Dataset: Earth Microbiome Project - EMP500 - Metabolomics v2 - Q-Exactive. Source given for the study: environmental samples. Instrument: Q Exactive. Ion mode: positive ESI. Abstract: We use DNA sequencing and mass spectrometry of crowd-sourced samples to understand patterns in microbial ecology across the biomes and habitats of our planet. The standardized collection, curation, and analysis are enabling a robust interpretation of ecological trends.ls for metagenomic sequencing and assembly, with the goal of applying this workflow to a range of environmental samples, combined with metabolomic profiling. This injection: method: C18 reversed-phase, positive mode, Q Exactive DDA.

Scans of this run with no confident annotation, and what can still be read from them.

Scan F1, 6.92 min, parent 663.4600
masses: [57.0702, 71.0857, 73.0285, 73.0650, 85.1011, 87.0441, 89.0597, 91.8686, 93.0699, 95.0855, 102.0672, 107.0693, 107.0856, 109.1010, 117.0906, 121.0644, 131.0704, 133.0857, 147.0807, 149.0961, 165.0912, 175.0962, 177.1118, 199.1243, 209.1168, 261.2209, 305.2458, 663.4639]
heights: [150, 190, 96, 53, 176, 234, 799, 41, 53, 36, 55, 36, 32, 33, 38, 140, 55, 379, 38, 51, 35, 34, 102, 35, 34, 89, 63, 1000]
Low-mass fragments fit 149.0961 C10H13O+, 133.0857 C6H13O3+, 131.0704 C6H11O3+, 121.0644 C8H9O+, 93.0699 C7H9+, 89.0597 C4H9O2+, 87.0441 C4H7O2+, 85.1011 C6H13+, 73.0650 C4H9O+, 73.0285 C3H5O2+, 71.0857 C5H11+, 57.0702 C4H9+. Possible markers: 133.0857 (polyethylene glycol unit), 89.0597 (polyethylene glycol unit).

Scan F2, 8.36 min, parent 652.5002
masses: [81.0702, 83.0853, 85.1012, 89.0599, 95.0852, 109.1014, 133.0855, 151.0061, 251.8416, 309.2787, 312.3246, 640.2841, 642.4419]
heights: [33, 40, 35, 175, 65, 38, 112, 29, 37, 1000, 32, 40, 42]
ion: [null, null, null, null, "C7H11+", null, null, null, null, "C20H37O2+", null, null, null]
Tentatively CCCCCCCCC=CCCCCCCCC(=O)OCCOCCOCCOCCOCCOCCOCCOCCO or a related isomer (C34H66O10, [M+NH4]+). Class: Fatty Acyls. Confidence 0.56.
Ranked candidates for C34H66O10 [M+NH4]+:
  56% CCCCCCCCC=CCCCCCCCC(=O)OCCOCCOCCOCCOCCOCCOCCOCCO
  44% none of these

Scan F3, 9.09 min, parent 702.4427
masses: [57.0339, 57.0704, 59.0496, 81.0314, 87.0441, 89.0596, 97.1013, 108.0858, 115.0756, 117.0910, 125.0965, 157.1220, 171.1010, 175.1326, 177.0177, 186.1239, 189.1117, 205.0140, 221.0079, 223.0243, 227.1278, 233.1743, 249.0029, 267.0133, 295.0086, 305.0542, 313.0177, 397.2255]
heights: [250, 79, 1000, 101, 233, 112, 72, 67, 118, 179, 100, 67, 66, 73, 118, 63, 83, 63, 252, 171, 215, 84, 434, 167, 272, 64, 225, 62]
ion: ["C3H5O+", "C4H9+", "C3H7O+", null, "C4H7O2+", "C4H9O2+", "C7H13+", null, "C6H11O2+", "C6H13O2+", "C8H13O+", "C9H17O2+", "C9H15O3+", "C9H19O3+", "C9H5O4+", null, "C9H17O4+", null, null, "C10H7O6+", "C12H19O4+", "C12H25O4+", null, "C11H7O8+", "C12H7O9+", null, null, null]
Ion formula probably C36H64NO12+. Another ion of the same compound would help confirm this. Confidence 0.57.

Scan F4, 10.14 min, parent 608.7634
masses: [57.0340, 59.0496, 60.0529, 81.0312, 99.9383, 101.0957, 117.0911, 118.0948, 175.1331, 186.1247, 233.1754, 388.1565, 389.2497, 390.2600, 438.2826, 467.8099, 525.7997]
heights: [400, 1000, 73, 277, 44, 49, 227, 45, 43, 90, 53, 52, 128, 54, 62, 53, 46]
Low-mass fragments fit 117.0911 C6H13O2+, 59.0496 C3H7O+, 57.0340 C3H5O+.

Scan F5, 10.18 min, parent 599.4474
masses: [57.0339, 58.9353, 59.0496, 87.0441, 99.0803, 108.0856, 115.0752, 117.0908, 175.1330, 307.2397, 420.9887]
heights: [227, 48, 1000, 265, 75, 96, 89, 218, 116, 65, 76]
Formula candidates: C32H64NaO8+, score 0.19. Low-mass fragments fit 117.0908 C6H13O2+, 115.0752 C6H11O2+, 99.0803 C6H11O+, 87.0441 C4H7O2+, 59.0496 C3H7O+, 57.0339 C3H5O+.

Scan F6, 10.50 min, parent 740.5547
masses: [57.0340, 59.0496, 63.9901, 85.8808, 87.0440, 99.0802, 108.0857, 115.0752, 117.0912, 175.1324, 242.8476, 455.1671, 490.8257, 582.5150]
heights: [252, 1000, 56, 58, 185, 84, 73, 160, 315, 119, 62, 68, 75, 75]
Low-mass fragments fit 117.0912 C6H13O2+, 115.0752 C6H11O2+, 99.0802 C6H11O+, 87.0440 C4H7O2+, 59.0496 C3H7O+, 57.0340 C3H5O+.

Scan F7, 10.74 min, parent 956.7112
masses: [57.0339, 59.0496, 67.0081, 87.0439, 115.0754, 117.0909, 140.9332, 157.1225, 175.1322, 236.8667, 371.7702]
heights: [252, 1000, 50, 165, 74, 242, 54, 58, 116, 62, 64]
Low-mass fragments fit 157.1225 C9H17O2+, 117.0909 C6H13O2+, 115.0754 C6H11O2+, 87.0439 C4H7O2+, 59.0496 C3H7O+, 57.0339 C3H5O+.

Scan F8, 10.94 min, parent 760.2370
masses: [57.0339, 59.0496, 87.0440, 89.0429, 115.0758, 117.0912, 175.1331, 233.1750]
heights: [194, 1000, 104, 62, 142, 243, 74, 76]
Low-mass fragments fit 117.0912 C6H13O2+, 115.0758 C6H11O2+, 87.0440 C4H7O2+, 59.0496 C3H7O+, 57.0339 C3H5O+.

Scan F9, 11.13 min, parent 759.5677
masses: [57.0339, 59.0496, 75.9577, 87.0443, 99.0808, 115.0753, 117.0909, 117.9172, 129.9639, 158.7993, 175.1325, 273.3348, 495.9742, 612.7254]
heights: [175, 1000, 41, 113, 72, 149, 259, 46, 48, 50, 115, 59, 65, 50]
Formula candidates: C46H80O6P+, score 0.71. Top candidate: [M+H]+ of C46H79O6P. Assuming C46H80O6P+: fragments: 175.1325 C9H19O3+, 117.0909 C6H13O2+, 115.0753 C6H11O2+, 99.0808 C6H11O+, 87.0443 C4H7O2+, 59.0496 C3H7O+, 57.0339 C3H5O+.

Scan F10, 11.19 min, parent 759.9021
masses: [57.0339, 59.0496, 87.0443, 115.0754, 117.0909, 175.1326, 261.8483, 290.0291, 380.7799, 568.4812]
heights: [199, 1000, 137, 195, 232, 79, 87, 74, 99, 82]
Low-mass fragments fit 117.0909 C6H13O2+, 115.0754 C6H11O2+, 87.0443 C4H7O2+, 59.0496 C3H7O+, 57.0339 C3H5O+.
